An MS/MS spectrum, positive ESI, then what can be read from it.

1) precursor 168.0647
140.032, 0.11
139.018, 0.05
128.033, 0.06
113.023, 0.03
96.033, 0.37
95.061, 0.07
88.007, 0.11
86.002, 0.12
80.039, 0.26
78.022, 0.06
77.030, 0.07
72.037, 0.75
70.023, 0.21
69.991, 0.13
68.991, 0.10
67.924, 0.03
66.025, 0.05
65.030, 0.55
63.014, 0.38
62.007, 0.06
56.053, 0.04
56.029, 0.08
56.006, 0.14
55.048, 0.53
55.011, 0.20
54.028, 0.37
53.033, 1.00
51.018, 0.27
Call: Tentative composition C8H10NO3+. This scan alone may not settle the call. Some main peaks are unassigned, so the spectrum may be mixed. It comes off at 1.5 min.

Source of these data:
Organism: Antarctic bacteria
MS platform: Agilent QTOF
Study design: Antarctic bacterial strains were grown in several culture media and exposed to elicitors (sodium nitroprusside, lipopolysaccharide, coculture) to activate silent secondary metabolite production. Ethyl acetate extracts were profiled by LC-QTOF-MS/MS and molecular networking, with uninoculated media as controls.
Medium: YES
Treatment: sodium nitroprusside (SNP)
Title: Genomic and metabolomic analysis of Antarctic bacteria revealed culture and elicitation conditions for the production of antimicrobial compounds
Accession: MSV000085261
